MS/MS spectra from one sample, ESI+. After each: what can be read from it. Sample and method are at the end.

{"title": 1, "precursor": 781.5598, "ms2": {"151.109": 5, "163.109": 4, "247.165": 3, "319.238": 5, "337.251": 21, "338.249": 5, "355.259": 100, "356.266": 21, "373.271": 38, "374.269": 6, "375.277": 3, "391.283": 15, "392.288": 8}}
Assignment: Ion formula C48H77O8+; adduct and structure open. This scan alone may not settle the call. Much of the strong signal is not assigned to this ion. tR 5.8 min.

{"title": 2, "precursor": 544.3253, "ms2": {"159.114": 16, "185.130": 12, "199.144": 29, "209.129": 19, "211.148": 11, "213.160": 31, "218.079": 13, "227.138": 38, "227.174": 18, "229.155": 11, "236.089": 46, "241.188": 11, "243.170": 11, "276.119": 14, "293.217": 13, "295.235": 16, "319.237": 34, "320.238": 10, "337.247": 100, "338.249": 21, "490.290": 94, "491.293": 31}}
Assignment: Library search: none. No formula scored well. tR 5.7 min.

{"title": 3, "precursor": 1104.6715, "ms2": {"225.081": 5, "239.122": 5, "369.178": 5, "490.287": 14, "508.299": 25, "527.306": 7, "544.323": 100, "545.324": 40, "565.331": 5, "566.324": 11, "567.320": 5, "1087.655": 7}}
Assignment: Ion formula C62H94N3O14+; adduct and structure open. This ion alone may not settle the call. Much of the strong signal is not assigned to this ion. tR 5.7 min.

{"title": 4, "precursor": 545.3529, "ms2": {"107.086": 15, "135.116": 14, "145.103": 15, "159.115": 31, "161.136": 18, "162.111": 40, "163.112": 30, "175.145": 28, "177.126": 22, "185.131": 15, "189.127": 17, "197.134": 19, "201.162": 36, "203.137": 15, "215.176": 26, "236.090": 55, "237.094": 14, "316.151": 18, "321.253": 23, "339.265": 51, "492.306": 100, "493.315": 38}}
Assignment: Best ion formula, uncertain: C31H49N2O6+. This scan alone may not settle the call. tR 5.8 min.

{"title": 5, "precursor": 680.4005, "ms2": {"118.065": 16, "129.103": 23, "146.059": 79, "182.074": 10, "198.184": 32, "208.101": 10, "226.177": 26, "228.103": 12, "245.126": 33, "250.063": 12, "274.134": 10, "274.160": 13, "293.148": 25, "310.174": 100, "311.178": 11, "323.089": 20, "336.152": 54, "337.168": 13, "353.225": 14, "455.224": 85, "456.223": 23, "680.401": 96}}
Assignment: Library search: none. No formula scored well. By mass alone: 118.065 C8H8N+. tR 5.3 min.

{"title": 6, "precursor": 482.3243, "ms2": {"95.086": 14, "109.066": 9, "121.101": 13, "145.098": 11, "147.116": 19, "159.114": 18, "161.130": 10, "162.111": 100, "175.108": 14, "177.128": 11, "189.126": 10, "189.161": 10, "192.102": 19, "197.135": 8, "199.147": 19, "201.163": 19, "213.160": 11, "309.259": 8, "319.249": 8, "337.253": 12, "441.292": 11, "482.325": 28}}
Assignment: Best ion formula, uncertain: C30H44NO4+. This scan alone may not settle the call. Estimated probability 0.65. tR 5.8 min.
Peak assignments: 95.086 = C7H11+; 121.101 = C9H13+; 147.116 = C11H15+; 162.111 = C7H16NO3+; 177.128 = C12H17O+; 192.102 = C11H14NO2+; 199.147 = C15H19+; 201.163 = C15H21+; 309.259 = C23H33+; 337.253 = C24H33O+; 482.325 = C30H44NO4+ (precursor)

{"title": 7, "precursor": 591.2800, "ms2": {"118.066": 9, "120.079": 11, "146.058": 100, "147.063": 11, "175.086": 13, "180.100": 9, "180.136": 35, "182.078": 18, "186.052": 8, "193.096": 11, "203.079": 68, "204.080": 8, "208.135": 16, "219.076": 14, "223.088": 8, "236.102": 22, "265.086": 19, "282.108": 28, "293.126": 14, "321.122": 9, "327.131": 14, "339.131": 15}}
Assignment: Best ion formula, uncertain: C32H39N4O7+. Estimated probability 0.54. tR 5.6 min.
Peak assignments: 175.086 = C10H11N2O+; 180.136 = C9H16N4+•; 193.096 = C10H13N2O2+; 204.080 = C15H10N+; 219.076 = C11H11N2O3+; 223.088 = C14H11N2O+; 236.102 = C11H14N3O3+; 265.086 = C17H13O3+; 282.108 = C12H16N3O5+; 293.126 = C15H19NO5+•; 321.122 = C19H17N2O3+; 339.131 = C14H19N4O6+

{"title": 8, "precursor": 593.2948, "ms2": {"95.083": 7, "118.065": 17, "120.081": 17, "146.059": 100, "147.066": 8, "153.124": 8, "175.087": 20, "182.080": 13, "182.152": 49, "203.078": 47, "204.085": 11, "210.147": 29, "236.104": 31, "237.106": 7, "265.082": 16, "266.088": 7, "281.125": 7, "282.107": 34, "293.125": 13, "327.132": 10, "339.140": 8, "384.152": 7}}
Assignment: Best ion formula, uncertain: C32H41N4O7+. Estimated probability 0.87. tR 5.8 min.
Peak assignments: 118.065 = C8H8N+; 120.081 = C8H10N+; 146.059 = C7H6N4+•; 175.087 = C10H11N2O+; 182.080 = C9H12NO3+; 210.147 = C10H18N4O+•; 236.104 = C11H14N3O3+; 265.082 = C12H13N2O5+; 282.107 = C12H16N3O5+; 293.125 = C13H17N4O4+

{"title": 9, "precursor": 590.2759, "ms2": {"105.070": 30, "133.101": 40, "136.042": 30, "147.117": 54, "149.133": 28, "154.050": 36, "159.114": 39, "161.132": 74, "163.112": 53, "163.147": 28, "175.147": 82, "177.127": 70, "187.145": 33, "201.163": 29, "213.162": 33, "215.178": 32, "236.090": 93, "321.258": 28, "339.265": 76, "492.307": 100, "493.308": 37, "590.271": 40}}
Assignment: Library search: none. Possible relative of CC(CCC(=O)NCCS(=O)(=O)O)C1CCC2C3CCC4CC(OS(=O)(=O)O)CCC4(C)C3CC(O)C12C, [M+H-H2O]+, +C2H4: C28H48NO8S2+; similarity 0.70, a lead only. No formula scored well. By mass alone: 163.112 C11H15O+, 161.132 C12H17+, 154.050 C7H8NO3+, 149.133 C11H17+, 147.117 C11H15+, 133.101 C10H13+, 105.070 C8H9+. tR 6.0 min.

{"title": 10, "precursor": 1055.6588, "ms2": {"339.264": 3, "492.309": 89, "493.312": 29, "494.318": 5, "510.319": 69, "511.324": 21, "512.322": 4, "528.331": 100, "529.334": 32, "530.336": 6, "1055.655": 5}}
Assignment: Ion formula C62H91N2O12+; adduct and structure open. tR 5.8 min.

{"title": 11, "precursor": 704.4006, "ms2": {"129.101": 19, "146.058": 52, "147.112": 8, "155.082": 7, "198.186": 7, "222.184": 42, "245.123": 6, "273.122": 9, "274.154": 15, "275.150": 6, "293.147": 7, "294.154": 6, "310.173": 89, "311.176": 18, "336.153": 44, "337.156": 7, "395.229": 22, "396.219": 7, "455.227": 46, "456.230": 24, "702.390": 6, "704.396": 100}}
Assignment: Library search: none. No formula scored well. By mass alone: 147.112 C6H15N2O2+. tR 5.4 min.

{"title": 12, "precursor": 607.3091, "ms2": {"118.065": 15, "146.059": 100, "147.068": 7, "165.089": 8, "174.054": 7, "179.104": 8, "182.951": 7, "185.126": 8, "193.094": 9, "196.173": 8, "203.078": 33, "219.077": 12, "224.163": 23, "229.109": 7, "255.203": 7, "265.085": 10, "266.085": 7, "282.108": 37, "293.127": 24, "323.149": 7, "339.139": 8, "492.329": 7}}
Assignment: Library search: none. No formula scored well. By mass alone: 118.065 C8H8N+. tR 5.9 min.

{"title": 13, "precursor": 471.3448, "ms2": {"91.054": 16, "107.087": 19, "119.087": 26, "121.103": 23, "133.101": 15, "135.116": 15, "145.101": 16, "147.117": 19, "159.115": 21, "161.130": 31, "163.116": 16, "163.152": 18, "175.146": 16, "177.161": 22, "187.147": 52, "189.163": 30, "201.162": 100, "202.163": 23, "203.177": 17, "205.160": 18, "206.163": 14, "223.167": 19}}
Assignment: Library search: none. No formula scored well. By mass alone: 147.117 C11H15+, 145.101 C11H13+, 135.116 C10H15+, 133.101 C10H13+, 91.054 C7H7+. Commonly read as 91.054 (benzyl or tropylium), though other structures fit. tR 6.1 min.

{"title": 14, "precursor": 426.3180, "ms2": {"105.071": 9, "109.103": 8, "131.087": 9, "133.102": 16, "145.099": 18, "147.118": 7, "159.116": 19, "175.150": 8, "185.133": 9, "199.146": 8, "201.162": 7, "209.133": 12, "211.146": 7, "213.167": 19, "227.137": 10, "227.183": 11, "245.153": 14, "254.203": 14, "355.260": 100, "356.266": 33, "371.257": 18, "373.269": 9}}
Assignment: Ion formula C24H44NO5+; adduct and structure open. tR 5.4 min.

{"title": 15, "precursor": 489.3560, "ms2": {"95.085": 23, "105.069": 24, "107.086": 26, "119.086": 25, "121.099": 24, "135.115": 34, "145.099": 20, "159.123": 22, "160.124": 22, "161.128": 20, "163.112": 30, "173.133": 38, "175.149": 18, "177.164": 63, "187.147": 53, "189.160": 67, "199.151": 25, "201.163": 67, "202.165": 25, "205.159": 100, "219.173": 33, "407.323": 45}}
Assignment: Likely euscaphic acid, CC1CCC2(C(=O)O)CCC3(C)C(=CCC4C5(C)CC(O)C(O)C(C)(C)C5CCC43C)C2C1(C)O or a close isomer (C30H48O5, [M+H]+). Estimated probability 0.89. tR 5.7 min.
Peak assignments: 95.085 = C7H11+; 107.086 = C8H11+; 119.086 = C9H11+; 160.124 = C12H16+•; 163.112 = C11H15O+; 173.133 = C13H17+; 177.164 = C13H21+; 187.147 = C14H19+; 201.163 = C15H21+; 205.159 = C14H21O+; 219.173 = C15H23O+
Ranked candidates for C30H48O5 [M+H]+: euscaphic acid, CC1CCC2(C(=O)O)CCC3(C)C(=CCC4C5(C)CC(O)C(O)C(C)(C)C5CCC43C)C2C1(C)O 0.47; arjunic acid, CC1(C)CCC2(C(=O)O)CCC3(C)C(=CCC4C5(C)CC(O)C(O)C(C)(C)C5CCC43C)C2C1O 0.07; CC(C(=O)O)C1(O)CCC2C3=CCC4C5(C)CC(O)C(O)C(C)(C)C5CCC4(C)C3(C)CCC21C 0.04; CC1(C)CCC2(C(=O)O)CCC3(C)C(=CCC4C5(C)CC(O)C(O)C(C)(C)C5CCC43C)C2(O)C1 0.04; other 0.38

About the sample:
Listed for the study as a whole: Homo sapiens, Bacteria
Instrument: Orbitrap Fusion
Preparation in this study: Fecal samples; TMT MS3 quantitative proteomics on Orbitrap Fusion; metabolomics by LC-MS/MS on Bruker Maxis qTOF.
Title: UC Severity Multiomics MSV000082094
Keywords: Ulcerative Colitis, Metaproteomics, Quantitative Proteomics
